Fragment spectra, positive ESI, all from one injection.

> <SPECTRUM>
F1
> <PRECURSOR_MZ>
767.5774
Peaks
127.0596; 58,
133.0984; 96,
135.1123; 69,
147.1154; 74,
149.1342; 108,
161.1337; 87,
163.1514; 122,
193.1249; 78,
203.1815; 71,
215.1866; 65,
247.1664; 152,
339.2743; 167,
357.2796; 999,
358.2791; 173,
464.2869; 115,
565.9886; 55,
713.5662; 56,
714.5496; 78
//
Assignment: Ion C48H79O7+, likely [M+H]+ of C48H78O7; structure open. Class: Steroids and steroid derivatives. A better scan would help confirm this. Estimated probability 0.77. Observed at 7.6 min.
Peaks:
- 147.1154: C11H15+
- 357.2796: C24H37O2+
- 713.5662: C45H77O6+ (C3H2O lost)
Possible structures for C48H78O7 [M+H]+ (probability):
- 0.07 CC(CCC(=O)OC1CCC2(C)C(C1)CC(O)C1C2CCC2(C)C(C(C)CCC(=O)O)CCC12)C1CCC2C3CC(O)C4CC(O)CCC4(C)C3CCC12C
- 0.06 CC(CCC(=O)OC1CCC2(C)C(C1)CC(O)C1C2CCC2(C)C(C(C)CCC(=O)O)CCC12)C1CCC2C3C(O)CC4CC(O)CCC4(C)C3CCC12C
- 0.04 CC(CCC(=O)OC(=O)CCC(C)C1CCC2C3C(O)CC4CC(O)CCC4(C)C3CCC12C)C1CCC2C3C(O)CC4CC(O)CCC4(C)C3CCC12C
- 0.03 CC(CCC(=O)OC1CCC2(C)C(CCC3C2CC(O)C2(C)C(C(C)CCC(=O)O)CCC32)C1)C1CCC2C3CCC4CC(O)CCC4(C)C3CC(O)C12C
- 0.80 none of these

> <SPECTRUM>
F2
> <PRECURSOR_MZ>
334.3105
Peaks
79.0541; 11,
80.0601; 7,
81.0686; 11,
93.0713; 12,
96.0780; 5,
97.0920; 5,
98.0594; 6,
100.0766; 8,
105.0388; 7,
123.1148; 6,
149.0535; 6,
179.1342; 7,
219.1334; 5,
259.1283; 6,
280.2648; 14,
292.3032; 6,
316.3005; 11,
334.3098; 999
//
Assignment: Best ion formula, uncertain: C22H40NO+. Observed at 7.6 min.

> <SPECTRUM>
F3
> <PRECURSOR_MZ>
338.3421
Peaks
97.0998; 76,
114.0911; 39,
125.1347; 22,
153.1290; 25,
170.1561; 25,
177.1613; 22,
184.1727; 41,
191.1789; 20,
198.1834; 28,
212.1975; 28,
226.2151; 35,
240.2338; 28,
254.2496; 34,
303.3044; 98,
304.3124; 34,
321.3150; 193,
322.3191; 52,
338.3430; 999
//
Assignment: Mass differences fit NH3 to 321.3150, H2O + NH3 to 303.3044. Fragments with one fitting formula: 114.0911 C6H12NO+. Observed at 7.9 min.

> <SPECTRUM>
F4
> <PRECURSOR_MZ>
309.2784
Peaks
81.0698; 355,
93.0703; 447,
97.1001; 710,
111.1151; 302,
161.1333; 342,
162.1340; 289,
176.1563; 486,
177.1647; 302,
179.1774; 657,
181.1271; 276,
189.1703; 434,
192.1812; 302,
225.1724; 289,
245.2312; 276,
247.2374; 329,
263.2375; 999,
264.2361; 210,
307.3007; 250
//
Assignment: Fragments with one fitting formula: 97.1001 C7H13+, 93.0703 C7H9+, 81.0698 C6H9+. Observed at 7.9 min.

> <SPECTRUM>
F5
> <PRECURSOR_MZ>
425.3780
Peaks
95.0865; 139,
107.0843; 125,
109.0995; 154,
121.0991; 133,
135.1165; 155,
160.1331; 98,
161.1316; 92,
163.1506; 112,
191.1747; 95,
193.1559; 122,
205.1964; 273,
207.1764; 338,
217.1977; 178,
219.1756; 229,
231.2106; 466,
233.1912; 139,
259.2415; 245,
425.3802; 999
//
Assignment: Fragments with one fitting formula: 161.1316 C12H17+, 160.1331 C8H18NO2+, 135.1165 C10H15+. Observed at 8.3 min.

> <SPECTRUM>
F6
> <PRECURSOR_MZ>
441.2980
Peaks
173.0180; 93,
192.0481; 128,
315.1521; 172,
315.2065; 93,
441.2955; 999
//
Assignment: Best ion formula, uncertain: C26H42NaO4+. Observed at 8.3 min.

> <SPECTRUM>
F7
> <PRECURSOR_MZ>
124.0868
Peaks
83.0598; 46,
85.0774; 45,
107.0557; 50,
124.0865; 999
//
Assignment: Ion formula C6H10N3+; adduct and structure open. Observed at 8.4 min.

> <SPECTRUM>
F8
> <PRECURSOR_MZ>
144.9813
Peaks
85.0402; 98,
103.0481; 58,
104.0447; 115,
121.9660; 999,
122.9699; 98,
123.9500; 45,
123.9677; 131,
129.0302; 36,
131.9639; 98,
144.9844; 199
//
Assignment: Best ion formula, uncertain: C2H7ClO3P+. A better scan would help confirm this. Some main peaks are unassigned, so the spectrum may be mixed. Observed at 8.5 min.

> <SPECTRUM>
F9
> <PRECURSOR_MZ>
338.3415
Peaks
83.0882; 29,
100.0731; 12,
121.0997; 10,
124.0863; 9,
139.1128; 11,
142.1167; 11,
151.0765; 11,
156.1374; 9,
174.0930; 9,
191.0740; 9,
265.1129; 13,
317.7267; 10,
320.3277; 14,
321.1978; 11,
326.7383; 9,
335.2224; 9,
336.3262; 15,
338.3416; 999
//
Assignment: Best ion formula, uncertain: C22H44NO+. Observed at 8.7 min.

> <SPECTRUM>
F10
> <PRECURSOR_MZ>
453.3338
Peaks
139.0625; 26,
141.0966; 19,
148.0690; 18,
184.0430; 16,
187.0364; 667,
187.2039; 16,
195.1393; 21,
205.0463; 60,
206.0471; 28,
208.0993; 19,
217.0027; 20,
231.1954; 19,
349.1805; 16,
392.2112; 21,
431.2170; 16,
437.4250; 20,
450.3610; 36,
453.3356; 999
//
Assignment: Best ion formula, uncertain: C30H45O3+. A better scan would help confirm this. Observed at 8.8 min.

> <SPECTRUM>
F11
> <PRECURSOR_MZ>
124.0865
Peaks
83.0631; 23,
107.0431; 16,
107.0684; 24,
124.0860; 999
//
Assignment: Ion formula C6H10N3+; adduct and structure open. A better scan would help confirm this. Observed at 8.9 min.

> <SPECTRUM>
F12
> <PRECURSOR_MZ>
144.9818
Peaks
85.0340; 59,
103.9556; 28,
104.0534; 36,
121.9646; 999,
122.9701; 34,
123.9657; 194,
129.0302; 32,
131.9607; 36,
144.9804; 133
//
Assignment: Reads as inorganic or metal-containing ion. Estimated probability 0.80. Observed at 9.1 min.

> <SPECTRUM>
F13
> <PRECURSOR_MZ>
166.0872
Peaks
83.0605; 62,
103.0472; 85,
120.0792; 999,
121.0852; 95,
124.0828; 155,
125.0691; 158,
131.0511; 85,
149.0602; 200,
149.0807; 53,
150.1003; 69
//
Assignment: Mass differences fit NH3 to 149.0602. Observed at 9.8 min.

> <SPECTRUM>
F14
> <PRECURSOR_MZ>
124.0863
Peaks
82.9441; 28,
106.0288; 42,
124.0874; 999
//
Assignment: Best ion formula, uncertain: C6H10N3+. A better scan would help confirm this. Observed at 9.9 min.

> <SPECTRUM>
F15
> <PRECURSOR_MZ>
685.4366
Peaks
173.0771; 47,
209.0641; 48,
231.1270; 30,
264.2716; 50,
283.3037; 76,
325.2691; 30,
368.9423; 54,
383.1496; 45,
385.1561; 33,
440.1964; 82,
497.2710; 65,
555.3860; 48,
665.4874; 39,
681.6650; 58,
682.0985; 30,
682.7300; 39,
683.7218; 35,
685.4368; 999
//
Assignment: Best ion formula, uncertain: C42H63NaO4P+. This ion alone may not settle the call. Observed at 10.0 min.

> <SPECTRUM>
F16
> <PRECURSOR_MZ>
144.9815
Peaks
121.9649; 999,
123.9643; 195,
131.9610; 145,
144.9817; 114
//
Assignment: Reads as inorganic or metal-containing ion. Estimated probability 0.80. Observed at 10.0 min.

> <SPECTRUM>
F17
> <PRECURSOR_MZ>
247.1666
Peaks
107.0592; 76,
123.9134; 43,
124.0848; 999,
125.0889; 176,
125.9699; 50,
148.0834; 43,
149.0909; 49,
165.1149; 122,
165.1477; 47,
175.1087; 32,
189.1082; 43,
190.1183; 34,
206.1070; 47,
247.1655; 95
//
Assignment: Best ion formula, uncertain: C12H19N6+. A better scan would help confirm this. Some main peaks are unassigned, so the spectrum may be mixed. Observed at 10.0 min.

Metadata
Source: Homo sapiens
Instrument: maXis
Study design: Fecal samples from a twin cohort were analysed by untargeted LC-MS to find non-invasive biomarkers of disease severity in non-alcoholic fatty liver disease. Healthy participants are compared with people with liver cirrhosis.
Extract: methanol-water (1:1)
Material: feces
Clinical group: healthy
Method: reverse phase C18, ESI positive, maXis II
Project: twin study
MassIVE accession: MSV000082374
